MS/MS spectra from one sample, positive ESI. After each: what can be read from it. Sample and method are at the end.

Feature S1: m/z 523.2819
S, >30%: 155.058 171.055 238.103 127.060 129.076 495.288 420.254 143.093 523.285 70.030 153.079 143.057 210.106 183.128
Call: Low-mass fragments fit 143.093 C5H11N4O+. No formula scored well. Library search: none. RT 2.4 min.

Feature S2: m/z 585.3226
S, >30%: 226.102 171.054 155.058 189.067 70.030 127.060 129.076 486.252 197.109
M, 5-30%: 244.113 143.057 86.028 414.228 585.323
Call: No formula scored well. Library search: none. RT 2.6 min.

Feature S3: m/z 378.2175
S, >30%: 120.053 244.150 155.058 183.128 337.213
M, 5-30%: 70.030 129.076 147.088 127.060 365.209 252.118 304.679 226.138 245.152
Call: No formula scored well. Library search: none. RT 2.7 min.

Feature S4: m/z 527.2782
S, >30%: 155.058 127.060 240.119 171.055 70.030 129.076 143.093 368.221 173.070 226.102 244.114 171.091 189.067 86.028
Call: No formula scored well. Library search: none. RT 2.5 min.

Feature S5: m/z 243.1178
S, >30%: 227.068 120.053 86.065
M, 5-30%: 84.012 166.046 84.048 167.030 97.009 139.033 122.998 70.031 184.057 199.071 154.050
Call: No formula scored well. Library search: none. RT 2.5 min.

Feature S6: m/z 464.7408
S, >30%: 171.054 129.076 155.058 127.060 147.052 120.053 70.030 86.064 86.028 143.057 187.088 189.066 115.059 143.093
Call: Low-mass fragments fit 143.093 C5H11N4O+. No formula scored well. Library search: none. RT 2.5 min.

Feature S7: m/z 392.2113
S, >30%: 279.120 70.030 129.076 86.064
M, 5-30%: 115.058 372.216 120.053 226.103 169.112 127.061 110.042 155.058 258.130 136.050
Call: No formula scored well. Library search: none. RT 2.5 min.

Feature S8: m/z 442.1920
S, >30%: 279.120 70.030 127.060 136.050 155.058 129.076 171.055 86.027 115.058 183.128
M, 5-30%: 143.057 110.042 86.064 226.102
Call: Low-mass fragments fit 136.050 C6H6N3O+. No formula scored well. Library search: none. RT 2.4 min.

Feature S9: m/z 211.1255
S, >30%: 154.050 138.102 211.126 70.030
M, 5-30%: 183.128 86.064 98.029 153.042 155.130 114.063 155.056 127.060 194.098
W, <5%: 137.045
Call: No formula scored well. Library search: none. RT 2.6 min.

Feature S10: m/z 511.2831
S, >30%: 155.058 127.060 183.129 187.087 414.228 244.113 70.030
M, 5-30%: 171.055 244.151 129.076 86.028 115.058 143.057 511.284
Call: No formula scored well. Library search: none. RT 2.4 min.

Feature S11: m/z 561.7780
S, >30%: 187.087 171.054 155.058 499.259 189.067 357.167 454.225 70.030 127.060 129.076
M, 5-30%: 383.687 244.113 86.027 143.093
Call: Low-mass fragments fit 143.093 C5H11N4O+. No formula scored well. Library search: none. RT 2.3 min.

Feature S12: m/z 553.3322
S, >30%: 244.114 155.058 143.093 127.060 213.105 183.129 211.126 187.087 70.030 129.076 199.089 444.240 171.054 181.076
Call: Low-mass fragments fit 143.093 C5H11N4O+. No formula scored well. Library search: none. RT 2.7 min.

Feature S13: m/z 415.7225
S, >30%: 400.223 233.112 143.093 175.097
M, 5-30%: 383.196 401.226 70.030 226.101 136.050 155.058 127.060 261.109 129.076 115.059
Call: Low-mass fragments fit 143.093 C5H11N4O+, 136.050 C6H6N3O+. No formula scored well. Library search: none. RT 2.4 min.

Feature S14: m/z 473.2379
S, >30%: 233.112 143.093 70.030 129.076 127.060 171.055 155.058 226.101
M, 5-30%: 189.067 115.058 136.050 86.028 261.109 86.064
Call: Low-mass fragments fit 143.093 C5H11N4O+. No formula scored well. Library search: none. RT 2.4 min.

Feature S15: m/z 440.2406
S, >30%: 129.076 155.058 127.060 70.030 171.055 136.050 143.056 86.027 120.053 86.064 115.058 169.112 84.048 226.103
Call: Low-mass fragments fit 136.050 C6H6N3O+. No formula scored well. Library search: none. RT 2.3 min.

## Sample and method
Sample origin: Micrococcus sp.
MS platform: impact HD
Study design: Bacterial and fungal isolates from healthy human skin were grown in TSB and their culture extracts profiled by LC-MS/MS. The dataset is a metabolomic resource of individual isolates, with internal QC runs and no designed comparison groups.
Material: culture extract of skin isolate
Setting: human skin isolate
Medium: TSB
Extract: SPE HLB, 100% MeOH elution
Dataset: Human Skin Microbiome Isolates
